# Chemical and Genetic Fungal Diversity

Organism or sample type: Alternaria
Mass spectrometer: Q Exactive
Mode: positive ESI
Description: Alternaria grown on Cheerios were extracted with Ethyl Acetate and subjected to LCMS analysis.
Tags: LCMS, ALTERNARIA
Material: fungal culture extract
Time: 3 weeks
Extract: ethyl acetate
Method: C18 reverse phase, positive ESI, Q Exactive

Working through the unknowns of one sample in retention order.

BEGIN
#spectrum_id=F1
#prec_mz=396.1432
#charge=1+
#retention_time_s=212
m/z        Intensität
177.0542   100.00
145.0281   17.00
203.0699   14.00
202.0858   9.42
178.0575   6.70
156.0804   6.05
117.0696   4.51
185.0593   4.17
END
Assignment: Tentative composition C22H22NO6+.
Peaks: 117.0696: C9H9+; 145.0281: C9H5O2+; 156.0804: C11H10N+; 177.0542: C10H9O3+; 185.0593: C12H9O2+; 202.0858: C12H12NO2+; 203.0699: C12H11O3+

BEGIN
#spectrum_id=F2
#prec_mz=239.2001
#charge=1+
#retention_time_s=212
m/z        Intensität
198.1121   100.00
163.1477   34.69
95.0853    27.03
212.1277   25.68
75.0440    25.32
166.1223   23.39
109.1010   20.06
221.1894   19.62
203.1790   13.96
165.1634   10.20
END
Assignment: Likely formula C15H26O2 ([M+H]+, ion C15H27O2+).
Peaks: 75.0440: C3H7O2+; 95.0853: C7H11+; 109.1010: C8H13+; 163.1477: C12H19+; 165.1634: C12H21+; 203.1790: C15H23+; 221.1894: C15H25O+

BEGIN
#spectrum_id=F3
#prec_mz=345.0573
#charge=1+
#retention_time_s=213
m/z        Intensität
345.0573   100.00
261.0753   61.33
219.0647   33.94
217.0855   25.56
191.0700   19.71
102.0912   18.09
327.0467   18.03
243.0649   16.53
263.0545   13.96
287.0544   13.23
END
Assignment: Tentative composition C15H14NaO8+. A better scan would help confirm this.
Possible structures for C15H14O8 [M+Na]+ (probability): 0.19 COc1cc(O)c(C(=O)O)c(C2=CC(=O)OC2(C)CC(=O)O)c1; 0.09 Altenuic acid IV, COc1cc(O)c(C(=O)O)c(C(=CC(=O)O)C(C)=CC(=O)O)c1; 0.72 something else
Peaks: 191.0700: C11H11O3+; 217.0855: C13H13O3+; 219.0647: C12H11O4+; 243.0649: C14H11O4+; 261.0753: C14H13O5+; 263.0545: C13H11O6+; 287.0544: C15H11O6+; 327.0467: C15H12NaO7+; 345.0573: C15H14NaO8+ precursor

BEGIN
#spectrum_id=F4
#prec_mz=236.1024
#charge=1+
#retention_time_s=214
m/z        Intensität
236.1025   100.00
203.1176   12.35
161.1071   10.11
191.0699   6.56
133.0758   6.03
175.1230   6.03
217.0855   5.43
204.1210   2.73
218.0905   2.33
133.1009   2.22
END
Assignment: Low-mass fragments fit 161.1071 C10H13N2+, 133.1009 C10H13+, 133.0758 C8H9N2+. Formula: undetermined. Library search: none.

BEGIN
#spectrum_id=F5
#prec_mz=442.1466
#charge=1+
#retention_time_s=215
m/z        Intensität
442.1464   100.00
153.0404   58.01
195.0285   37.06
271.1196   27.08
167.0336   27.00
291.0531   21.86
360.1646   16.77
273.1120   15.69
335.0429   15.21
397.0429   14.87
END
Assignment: Likely formula C21H25NO8 ([M+Na]+, ion C21H25NNaO8+). This ion alone may not settle the call.
Peaks: 167.0336: C8H7O4+; 195.0285: C9H7O5+; 271.1196: C16H17NO3+•; 273.1120: C16H17O4+; 442.1464: C21H25NNaO8+ precursor

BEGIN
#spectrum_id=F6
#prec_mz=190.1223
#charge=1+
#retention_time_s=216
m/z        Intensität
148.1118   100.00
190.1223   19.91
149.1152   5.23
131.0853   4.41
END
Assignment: Likely formula C12H15NO ([M+H]+, ion C12H16NO+).
Peaks: 131.0853: C10H11+; 148.1118: C10H14N+; 190.1223: C12H16NO+ precursor

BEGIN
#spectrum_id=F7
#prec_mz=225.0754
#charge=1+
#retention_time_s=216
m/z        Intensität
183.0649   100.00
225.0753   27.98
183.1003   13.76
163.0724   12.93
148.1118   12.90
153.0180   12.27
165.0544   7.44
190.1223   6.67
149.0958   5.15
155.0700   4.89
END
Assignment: Likely formula C11H12O5 ([M+H]+, ion C11H13O5+).
Peaks: 153.0180: C7H5O4+; 155.0700: C8H11O3+; 165.0544: C9H9O3+; 183.0649: C9H11O4+; 225.0753: C11H13O5+ precursor

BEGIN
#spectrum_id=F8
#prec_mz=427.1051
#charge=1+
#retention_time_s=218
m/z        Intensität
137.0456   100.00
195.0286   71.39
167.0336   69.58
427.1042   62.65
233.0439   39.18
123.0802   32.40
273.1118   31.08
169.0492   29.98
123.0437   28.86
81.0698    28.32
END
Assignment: Likely formula C19H22O9S ([M+H]+, ion C19H23O9S+).
Possible structures for C19H22O9S [M+H]+ (probability): 0.13 Cyclosulfoxicurvularin, CC1CCCC2C(C(=O)c3c(O)cc(O)cc3CC(=O)O1)C(O)(C(=O)O)C[S+]2[O-]; 0.87 something else
Peaks: 81.0698: C6H9+; 123.0437: C7H7O2+; 123.0802: C8H11O+; 167.0336: C8H7O4+; 169.0492: C8H9O4+; 195.0286: C9H7O5+; 233.0439: C12H9O5+; 273.1118: C16H17O4+; 427.1042: C19H23O9S+ precursor

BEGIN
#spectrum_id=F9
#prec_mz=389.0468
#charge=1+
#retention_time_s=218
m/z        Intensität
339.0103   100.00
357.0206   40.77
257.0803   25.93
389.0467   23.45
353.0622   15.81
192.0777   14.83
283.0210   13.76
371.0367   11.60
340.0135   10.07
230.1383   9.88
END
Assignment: Tentative composition C16H14NaO10+.
Peaks: 192.0777: C11H12O3+•; 283.0210: C13H8NaO6+; 357.0206: C15H10NaO9+; 371.0367: C16H12NaO9+; 389.0467: C16H14NaO10+ precursor

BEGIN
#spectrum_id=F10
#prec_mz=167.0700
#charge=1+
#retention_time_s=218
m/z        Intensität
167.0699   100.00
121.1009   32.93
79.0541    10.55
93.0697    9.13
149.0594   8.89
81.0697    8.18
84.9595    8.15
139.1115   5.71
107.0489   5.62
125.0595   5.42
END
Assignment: Likely formula C9H10O3 ([M+H]+, ion C9H11O3+).
Peaks: 79.0541: C6H7+; 81.0697: C6H9+; 93.0697: C7H9+; 107.0489: C7H7O+; 125.0595: C7H9O2+; 149.0594: C9H9O2+; 167.0699: C9H11O3+ precursor

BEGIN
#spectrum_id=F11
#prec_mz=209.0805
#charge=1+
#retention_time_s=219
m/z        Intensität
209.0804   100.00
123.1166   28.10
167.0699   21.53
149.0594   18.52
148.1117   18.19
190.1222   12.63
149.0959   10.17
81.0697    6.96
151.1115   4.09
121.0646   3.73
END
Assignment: Composition C11H13O4+; not identified further.

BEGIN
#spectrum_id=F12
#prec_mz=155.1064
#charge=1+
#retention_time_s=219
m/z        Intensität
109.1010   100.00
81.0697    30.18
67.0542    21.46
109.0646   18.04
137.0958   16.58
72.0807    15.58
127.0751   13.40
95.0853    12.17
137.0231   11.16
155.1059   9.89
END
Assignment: Likely formula C9H14O2 ([M+H]+, ion C9H15O2+).
Peaks: 67.0542: C5H7+; 81.0697: C6H9+; 95.0853: C7H11+; 109.0646: C7H9O+; 109.1010: C8H13+; 127.0751: C7H11O2+; 137.0958: C9H13O+; 155.1059: C9H15O2+ precursor

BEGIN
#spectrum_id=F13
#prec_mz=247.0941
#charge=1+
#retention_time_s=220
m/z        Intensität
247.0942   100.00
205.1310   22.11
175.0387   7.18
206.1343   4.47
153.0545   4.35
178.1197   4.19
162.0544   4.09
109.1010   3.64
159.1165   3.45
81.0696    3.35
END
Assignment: Tentative composition C12H16NaO4+. A better scan would help confirm this.

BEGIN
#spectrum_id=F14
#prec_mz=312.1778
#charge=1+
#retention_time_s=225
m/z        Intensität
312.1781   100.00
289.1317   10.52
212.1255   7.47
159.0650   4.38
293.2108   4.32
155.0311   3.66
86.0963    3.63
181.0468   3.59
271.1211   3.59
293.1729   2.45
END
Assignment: Tentative composition C14H27NNaO5+. This ion alone may not settle the call.
Peaks: 86.0963: C5H12N+; 155.0311: C5H8NaO4+; 159.0650: C7H11O4+; 181.0468: C7H10NaO4+; 212.1255: C9H19NNaO3+; 312.1781: C14H27NNaO5+ precursor

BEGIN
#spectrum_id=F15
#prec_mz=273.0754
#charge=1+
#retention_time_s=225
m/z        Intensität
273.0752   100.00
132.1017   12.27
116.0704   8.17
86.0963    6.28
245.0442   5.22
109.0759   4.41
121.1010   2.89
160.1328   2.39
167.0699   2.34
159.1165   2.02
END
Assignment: Losses from the precursor: C2H4 to 245.0442. Low-mass fragments fit 132.1017 C6H14NO2+, 116.0704 C5H10NO2+, 109.0759 C6H9N2+, 86.0963 C5H12N+. Formula: undetermined. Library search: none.

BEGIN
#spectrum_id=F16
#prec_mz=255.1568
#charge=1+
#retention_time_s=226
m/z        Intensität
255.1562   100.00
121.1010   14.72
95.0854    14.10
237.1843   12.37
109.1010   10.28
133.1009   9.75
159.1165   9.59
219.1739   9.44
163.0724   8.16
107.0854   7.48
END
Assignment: Formula: undetermined. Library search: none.

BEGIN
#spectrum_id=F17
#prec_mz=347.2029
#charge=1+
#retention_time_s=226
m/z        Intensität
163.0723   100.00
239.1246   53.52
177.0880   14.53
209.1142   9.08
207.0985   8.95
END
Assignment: [M+H]+ of C13H26N6O5; best candidate, uncertain: COCNc1nc(N(COC)COC)nc(N(COC)COC)n1.
Possible structures for C13H26N6O5 [M+H]+ (probability): 0.69 COCNc1nc(N(COC)COC)nc(N(COC)COC)n1; 0.31 something else
Peaks: 163.0723: C6H7N6+; 177.0880: C7H9N6+

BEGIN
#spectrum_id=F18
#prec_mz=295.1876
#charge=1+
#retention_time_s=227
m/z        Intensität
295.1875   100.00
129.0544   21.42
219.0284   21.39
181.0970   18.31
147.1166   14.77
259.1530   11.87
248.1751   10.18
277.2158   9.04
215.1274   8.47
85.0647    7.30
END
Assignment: Low-mass fragments fit 129.0544 C6H9O3+, 85.0647 C5H9O+. Formula: undetermined. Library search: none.

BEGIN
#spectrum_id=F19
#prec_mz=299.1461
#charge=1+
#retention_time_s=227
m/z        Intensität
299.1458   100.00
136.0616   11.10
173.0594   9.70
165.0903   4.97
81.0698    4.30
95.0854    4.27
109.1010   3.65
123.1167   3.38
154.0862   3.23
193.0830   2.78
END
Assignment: Tentative composition C13H24NaO6+. This ion alone may not settle the call.
Peaks: 81.0698: C6H9+; 95.0854: C7H11+; 109.1010: C8H13+; 123.1167: C9H15+; 165.0903: C10H13O2+; 193.0830: C9H14NaO3+; 299.1458: C13H24NaO6+ precursor

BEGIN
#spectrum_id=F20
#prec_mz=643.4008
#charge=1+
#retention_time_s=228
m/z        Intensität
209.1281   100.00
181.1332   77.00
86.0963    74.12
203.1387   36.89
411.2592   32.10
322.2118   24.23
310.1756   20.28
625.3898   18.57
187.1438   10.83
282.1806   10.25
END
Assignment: Likely formula C30H54N6O9 ([M+H]+, ion C30H55N6O9+).
Peaks: 86.0963: C5H12N+; 181.1332: C10H17N2O+; 187.1438: C9H19N2O2+; 203.1387: C9H19N2O3+; 209.1281: C11H17N2O2+; 282.1806: C14H24N3O3+; 310.1756: C15H24N3O4+; 322.2118: C17H28N3O3+; 625.3898: C30H53N6O8+

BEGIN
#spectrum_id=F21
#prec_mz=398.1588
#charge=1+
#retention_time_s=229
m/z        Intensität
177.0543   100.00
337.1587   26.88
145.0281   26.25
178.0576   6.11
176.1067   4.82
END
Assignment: Tentative composition C22H24NO6+.
Peaks: 145.0281: C9H5O2+; 176.1067: C11H14NO+; 177.0543: C10H9O3+

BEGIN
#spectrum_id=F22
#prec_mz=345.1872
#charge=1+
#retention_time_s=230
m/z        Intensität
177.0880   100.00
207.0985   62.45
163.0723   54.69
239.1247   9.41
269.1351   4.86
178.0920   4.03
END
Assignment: Tentative composition C15H30NaO7+. This ion alone may not settle the call.
Peaks: 239.1247: C11H20NaO4+; 269.1351: C12H22NaO5+

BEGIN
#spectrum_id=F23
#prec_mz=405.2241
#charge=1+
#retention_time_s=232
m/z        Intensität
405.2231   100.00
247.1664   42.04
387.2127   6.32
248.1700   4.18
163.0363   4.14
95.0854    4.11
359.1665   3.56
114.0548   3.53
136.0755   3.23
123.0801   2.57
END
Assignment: Likely formula C21H34O6 ([M+Na]+, ion C21H34NaO6+).
Possible structures for C21H34O6 [M+Na]+ (probability): 0.10 BCA 6, CC(CCC(O)C(C)(C)O)C1=CCC(C)(O)C1CC1=C(O)C(O)CCC1=O; 0.05 Bicycloalternarene B, CC(=CCCC(C)(O)C1CC2=C(CCC(O)C2=O)O1)CCC(O)C(C)(C)O; 0.04 Bicycloalternarene A, CC(C)=CCCC(C)(O)C(O)CCC(C)(O)C1CC2=C(CCC(O)C2=O)O1; 0.81 something else
Peaks: 95.0854: C7H11+; 123.0801: C8H11O+; 163.0363: C7H8NaO3+; 247.1664: C14H24NaO2+; 387.2127: C21H32NaO5+; 405.2231: C21H34NaO6+ precursor

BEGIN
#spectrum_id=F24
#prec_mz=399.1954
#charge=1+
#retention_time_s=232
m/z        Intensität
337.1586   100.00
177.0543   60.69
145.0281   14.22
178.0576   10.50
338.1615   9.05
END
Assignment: [M+Na]+ of C14H28N6O6, probably COCN(CO)c1nc(N(COC)COC)nc(N(COC)COC)n1. Class: Organonitrogen compounds. This ion alone may not settle the call.
Peaks: 145.0281: C9H5O2+; 177.0543: C10H9O3+; 337.1586: C12H22N6NaO4+

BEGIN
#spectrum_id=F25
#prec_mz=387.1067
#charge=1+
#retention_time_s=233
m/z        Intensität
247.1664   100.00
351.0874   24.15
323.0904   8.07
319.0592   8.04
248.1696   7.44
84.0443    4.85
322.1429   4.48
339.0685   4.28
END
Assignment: Likely formula C20H18O8 ([M+H]+, ion C20H19O8+).

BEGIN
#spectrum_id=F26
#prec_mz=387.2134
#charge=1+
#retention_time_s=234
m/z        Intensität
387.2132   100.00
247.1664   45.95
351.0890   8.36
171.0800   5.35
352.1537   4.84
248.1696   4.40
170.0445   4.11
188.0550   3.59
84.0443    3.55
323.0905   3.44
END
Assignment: Tentative composition C21H32NaO5+.
Peaks: 171.0800: C12H11O+; 247.1664: C14H24NaO2+; 387.2132: C21H32NaO5+ precursor

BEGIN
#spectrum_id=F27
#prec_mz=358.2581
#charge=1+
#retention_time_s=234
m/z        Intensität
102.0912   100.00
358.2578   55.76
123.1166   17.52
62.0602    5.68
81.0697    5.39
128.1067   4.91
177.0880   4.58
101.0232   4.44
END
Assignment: Tentative composition C19H36NO5+.
Possible structures for C19H35NO5 [M+H]+ (probability): 0.12 CCCCOC(=O)CCC(=O)OC1CC(C)(C)N(CCO)C(C)(C)C1 (in silico); 0.88 something else
Peaks: 62.0602: C2H8NO+; 81.0697: C6H9+; 101.0232: C4H5O3+; 102.0912: C5H12NO+; 123.1166: C9H15+; 128.1067: C7H14NO+; 358.2578: C19H36NO5+ precursor

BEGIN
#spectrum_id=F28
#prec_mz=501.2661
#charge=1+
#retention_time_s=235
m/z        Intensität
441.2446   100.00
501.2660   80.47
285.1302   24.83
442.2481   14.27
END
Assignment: Tentatively CC(=O)OC(CC(O)C(C)(O)CCC=C(C)C)C(C)=CCOCC(O)C(O)C(O)C(O)CO or a related isomer (C23H42O10, [M+Na]+).
Possible structures for C23H42O10 [M+Na]+ (probability): 0.21 CC(=O)OC(CC(O)C(C)(O)CCC=C(C)C)C(C)=CCOCC(O)C(O)C(O)C(O)CO; 0.11 CC(=O)OC(CC(O)C(C)(O)CCC=C(C)C)C(C)=CCOC(C(O)CO)C(O)C(O)CO (in silico); 0.06 Climacomontanetate, CC(=O)OC(CC(O)C(C)(O)CCC=C(C)C)C(C)=CCOC(CO)C(O)C(O)C(O)CO; 0.62 something else
Peaks: 285.1302: C12H22NaO6+; 441.2446: C21H38NaO8+; 501.2660: C23H42NaO10+ precursor

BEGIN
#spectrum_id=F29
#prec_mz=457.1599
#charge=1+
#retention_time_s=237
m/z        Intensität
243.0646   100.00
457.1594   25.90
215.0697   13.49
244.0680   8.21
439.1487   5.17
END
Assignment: Candidate ion formulas, none certain: C23H25N2O8+ (score 0.88, explains 100%). The first would be C23H24N2O8 as [M+H]+. Assuming C23H25N2O8+: assigned ions: 439.1487 C23H23N2O7+, 243.0646 C14H11O4+, 215.0697 C13H11O3+. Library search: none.

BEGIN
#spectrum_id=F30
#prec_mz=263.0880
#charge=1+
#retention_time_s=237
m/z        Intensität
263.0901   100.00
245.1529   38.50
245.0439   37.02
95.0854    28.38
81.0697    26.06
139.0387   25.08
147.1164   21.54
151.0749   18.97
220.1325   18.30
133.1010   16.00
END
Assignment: Low-mass fragments fit 139.0387 C7H7O3+, 133.1010 C10H13+, 95.0854 C7H11+, 81.0697 C6H9+. Formula: undetermined. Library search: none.
